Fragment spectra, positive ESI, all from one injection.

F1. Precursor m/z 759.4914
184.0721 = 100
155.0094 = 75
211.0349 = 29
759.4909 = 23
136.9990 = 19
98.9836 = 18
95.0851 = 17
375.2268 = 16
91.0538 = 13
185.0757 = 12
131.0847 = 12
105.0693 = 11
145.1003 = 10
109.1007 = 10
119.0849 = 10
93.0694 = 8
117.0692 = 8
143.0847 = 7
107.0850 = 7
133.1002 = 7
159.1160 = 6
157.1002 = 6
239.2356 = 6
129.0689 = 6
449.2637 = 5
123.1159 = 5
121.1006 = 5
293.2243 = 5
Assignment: Low-mass fragments fit 159.1160 C12H15+, 157.1002 C12H13+, 145.1003 C11H13+, 143.0847 C11H11+, 133.1002 C10H13+, 131.0847 C10H11+, 129.0689 C10H9+, 123.1159 C9H15+, 121.1006 C9H13+, 119.0849 C9H11+, 117.0692 C9H9+, 109.1007 C8H13+, 107.0850 C8H11+, 105.0693 C8H9+, 95.0851 C7H11+, 93.0694 C7H9+, 91.0538 C7H7+. Formula: undetermined. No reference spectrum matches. Eluted at 34.1 min.

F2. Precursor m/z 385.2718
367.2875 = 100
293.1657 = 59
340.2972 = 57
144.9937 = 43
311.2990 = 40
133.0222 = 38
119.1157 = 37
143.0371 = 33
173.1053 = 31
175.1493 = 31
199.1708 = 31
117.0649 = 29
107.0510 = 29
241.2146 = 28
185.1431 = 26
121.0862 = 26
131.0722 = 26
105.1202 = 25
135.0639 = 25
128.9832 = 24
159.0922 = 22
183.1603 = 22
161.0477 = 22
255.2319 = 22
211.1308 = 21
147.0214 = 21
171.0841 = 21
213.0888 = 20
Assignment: Composition C25H37O3+; not identified further. A better scan would help confirm this. Much of the strong signal is not assigned to this ion. Eluted at 34.5 min.

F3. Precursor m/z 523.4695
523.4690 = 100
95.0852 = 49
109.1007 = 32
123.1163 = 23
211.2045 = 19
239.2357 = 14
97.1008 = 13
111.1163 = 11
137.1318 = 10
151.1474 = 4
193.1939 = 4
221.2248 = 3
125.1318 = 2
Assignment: Best ion formula, uncertain: C33H63O4+. Eluted at 35.6 min.
Peak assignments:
- m/z 95.0852 C7H11+
- m/z 97.1008 C7H13+
- m/z 109.1007 C8H13+
- m/z 111.1163 C8H15+
- m/z 123.1163 C9H15+
- m/z 137.1318 C10H17+
- m/z 151.1474 C11H19+
- m/z 193.1939 C14H25+
- m/z 211.2045 C14H27O+
- m/z 221.2248 C16H29+
- m/z 239.2357 C16H31O+
- m/z 523.4690 precursor

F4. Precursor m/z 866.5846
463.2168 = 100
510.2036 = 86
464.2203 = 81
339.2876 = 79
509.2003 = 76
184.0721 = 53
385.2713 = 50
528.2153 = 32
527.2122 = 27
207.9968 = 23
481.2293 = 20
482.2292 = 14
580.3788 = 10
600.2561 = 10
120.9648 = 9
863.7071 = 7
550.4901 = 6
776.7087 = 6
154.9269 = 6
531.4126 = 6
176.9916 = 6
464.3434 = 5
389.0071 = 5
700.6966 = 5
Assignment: A weak lead: PS 42:5, C48H84NO10P, [M+H]+. Eluted at 34.5 min.

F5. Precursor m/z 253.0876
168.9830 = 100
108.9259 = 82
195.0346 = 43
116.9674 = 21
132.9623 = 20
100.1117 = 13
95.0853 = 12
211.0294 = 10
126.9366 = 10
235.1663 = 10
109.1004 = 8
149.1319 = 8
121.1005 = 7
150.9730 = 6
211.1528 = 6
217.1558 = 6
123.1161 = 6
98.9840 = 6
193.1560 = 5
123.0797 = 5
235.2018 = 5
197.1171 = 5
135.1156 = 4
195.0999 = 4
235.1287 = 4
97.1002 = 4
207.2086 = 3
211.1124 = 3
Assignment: Low-mass fragments fit 149.1319 C11H17+, 123.1161 C9H15+, 123.0797 C8H11O+, 121.1005 C9H13+, 109.1004 C8H13+, 95.0853 C7H11+. Formula: undetermined. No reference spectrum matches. Eluted at 33.9 min.

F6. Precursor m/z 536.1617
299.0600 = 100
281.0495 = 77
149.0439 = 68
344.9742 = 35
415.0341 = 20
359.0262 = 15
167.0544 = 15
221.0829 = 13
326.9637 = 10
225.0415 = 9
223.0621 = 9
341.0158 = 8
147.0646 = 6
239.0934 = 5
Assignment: Low-mass fragments fit 149.0439 C5H9O5+, 147.0646 C6H11O4+. Formula: undetermined. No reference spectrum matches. Eluted at 35.8 min.

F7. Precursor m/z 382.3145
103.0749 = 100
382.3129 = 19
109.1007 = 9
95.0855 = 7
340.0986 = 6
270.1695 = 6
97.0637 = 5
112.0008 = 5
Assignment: Low-mass fragments fit 109.1007 C8H13+, 103.0749 C5H11O2+, 95.0855 C7H11+. Formula: undetermined. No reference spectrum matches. Eluted at 34.0 min.

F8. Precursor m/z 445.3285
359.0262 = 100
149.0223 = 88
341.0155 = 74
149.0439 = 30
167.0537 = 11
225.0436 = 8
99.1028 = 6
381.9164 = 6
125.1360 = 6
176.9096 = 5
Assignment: Likely siloxane background ion. Confidence 0.95. Eluted at 36.3 min.

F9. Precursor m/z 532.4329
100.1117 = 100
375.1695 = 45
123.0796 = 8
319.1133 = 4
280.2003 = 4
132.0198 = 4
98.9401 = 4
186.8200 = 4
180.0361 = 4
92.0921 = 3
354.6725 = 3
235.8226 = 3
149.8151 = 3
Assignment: Low-mass fragments fit 123.0796 C8H11O+, 100.1117 C6H14N+. Formula: undetermined. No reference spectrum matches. Eluted at 35.1 min.

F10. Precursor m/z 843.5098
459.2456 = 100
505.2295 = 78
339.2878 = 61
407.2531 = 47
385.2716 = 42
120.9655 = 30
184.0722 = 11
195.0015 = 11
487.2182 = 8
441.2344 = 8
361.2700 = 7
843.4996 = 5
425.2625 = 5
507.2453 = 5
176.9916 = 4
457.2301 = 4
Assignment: C46H77NaO10P+; most likely C46H77O10P as [M+Na]+. No structure assigned. Confidence 0.87. Eluted at 34.5 min.
Peak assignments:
- m/z 184.0722 C9H12O4+•
- m/z 195.0015 C3H9NaO6P+
- m/z 339.2878 C21H39O3+
- m/z 361.2700 C21H38NaO3+
- m/z 385.2716 C25H37O3+
- m/z 441.2344 C21H39NaO6P+
- m/z 459.2456 C21H41NaO7P+
- m/z 487.2182 C25H37NaO6P+
- m/z 505.2295 C25H39NaO7P+
- m/z 507.2453 C25H41NaO7P+

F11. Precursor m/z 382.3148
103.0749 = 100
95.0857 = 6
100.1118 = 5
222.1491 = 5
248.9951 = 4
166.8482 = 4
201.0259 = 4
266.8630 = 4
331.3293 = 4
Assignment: Low-mass fragments fit 103.0749 C5H11O2+, 100.1118 C6H14N+. Formula: undetermined. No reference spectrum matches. Eluted at 35.7 min.

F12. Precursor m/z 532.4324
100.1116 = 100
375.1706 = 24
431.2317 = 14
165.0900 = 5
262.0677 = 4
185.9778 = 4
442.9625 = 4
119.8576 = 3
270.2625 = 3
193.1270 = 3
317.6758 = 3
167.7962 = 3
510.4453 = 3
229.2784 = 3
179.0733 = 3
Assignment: Low-mass fragments fit 100.1116 C6H14N+. Ranked ion formulas (unconfirmed): C33H58NO4+, score 0.19. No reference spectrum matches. Eluted at 36.1 min.

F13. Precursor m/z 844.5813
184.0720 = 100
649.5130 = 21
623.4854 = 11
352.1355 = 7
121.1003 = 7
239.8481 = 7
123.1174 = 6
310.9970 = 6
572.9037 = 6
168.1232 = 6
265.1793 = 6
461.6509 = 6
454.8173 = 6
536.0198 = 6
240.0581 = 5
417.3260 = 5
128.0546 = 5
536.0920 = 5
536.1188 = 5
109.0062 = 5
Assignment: Best ion formula, uncertain: C49H83NO8P+. A better scan would help confirm this. Confidence 0.66. Eluted at 36.9 min.
Peak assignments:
- m/z 121.1003 C9H13+
- m/z 184.0720 C5H15NO4P+
- m/z 265.1793 C16H25O3+
- m/z 649.5130 C36H74O7P+

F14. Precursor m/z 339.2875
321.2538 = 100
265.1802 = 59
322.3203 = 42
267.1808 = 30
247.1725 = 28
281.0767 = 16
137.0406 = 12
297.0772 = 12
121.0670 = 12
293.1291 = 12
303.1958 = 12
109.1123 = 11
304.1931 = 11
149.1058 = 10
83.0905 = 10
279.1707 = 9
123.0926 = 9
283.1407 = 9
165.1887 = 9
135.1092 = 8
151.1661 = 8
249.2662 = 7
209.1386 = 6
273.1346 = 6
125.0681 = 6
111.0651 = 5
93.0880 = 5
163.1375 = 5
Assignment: Composition C21H39O3+; not identified further. A better scan would help confirm this. Eluted at 34.6 min.

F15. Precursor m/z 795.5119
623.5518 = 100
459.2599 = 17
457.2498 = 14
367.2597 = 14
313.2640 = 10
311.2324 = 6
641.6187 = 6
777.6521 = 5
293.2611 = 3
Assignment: Composition C44H76O10P+; not identified further. A better scan would help confirm this. Eluted at 36.5 min.

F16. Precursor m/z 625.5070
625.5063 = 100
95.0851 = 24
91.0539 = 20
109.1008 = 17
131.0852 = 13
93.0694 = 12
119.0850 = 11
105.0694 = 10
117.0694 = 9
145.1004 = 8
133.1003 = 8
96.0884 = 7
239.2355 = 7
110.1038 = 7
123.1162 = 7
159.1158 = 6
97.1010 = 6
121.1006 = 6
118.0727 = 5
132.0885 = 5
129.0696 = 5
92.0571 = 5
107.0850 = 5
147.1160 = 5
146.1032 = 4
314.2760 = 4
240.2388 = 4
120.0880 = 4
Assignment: Low-mass fragments fit 159.1158 C12H15+, 147.1160 C11H15+, 145.1004 C11H13+, 133.1003 C10H13+, 131.0852 C10H11+, 129.0696 C10H9+, 123.1162 C9H15+, 121.1006 C9H13+, 119.0850 C9H11+, 117.0694 C9H9+, 109.1008 C8H13+, 107.0850 C8H11+, 105.0694 C8H9+, 97.1010 C7H13+, 95.0851 C7H11+, 93.0694 C7H9+, 91.0539 C7H7+. Commonly read as 91.0539 (benzyl or tropylium), though other structures fit. Formula: undetermined. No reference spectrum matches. Eluted at 35.8 min.

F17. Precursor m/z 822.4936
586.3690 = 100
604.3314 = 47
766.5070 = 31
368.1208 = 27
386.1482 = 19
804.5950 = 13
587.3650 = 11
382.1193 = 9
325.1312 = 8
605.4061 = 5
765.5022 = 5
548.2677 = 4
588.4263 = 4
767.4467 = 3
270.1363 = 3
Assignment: C48H69N3NaO7+; most likely C48H69N3O7 as [M+Na]+. No structure assigned. A better scan would help confirm this. Confidence 0.81. Eluted at 35.1 min.
Peak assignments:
- m/z 325.1312 C22H17N2O+
- m/z 368.1208 C17H19N3NaO5+
- m/z 604.3314 C33H47N3NaO6+
- m/z 766.5070 C46H69N3NaO5+ loss of C2O2
Chance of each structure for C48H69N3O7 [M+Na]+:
- 0.05 CC(C)(C)c1cc(Cn2c(=O)n(Cc3cc(C(C)(C)C)c(O)c(C(C)(C)C)c3)c(=O)n(Cc3cc(C(C)(C)C)c(O)c(C(C)(C)CO)c3)c2=O)cc(C(C)(C)C)c1O (in silico)
- 0.03 CC(C)(C)c1cc(Cn2c(=O)n(Cc3cc(C(C)(C)C)c(O)c(C(C)(C)C)c3)c(=O)n(C(O)c3cc(C(C)(C)C)c(O)c(C(C)(C)C)c3)c2=O)cc(C(C)(C)C)c1O (in silico)
- 0.03 CC(C)(C)c1cc(Cn2c(=O)n(Cc3cc(C(C)(C)C)c(O)c(C(C)(C)C)c3)c(=O)n(Cc3cc(C(C)(C)C)c(O)c(C(C)(C)C)c3O)c2=O)cc(C(C)(C)C)c1O (in silico)
- 0.89 other

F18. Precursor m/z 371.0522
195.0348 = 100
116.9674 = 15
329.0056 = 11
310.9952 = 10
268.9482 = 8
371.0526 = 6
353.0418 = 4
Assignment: Likely metal adduct ion. Confidence 0.78. Eluted at 35.5 min.

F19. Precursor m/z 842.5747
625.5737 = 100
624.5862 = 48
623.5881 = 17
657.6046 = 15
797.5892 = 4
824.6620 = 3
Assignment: Best ion formula, uncertain: C46H83NO10P+. Eluted at 36.7 min.

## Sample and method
Organism or sample type: Mus musculus
Instrument: LTQ Orbitrap Velos Pro
Material: lung
Time: 4 days
Method: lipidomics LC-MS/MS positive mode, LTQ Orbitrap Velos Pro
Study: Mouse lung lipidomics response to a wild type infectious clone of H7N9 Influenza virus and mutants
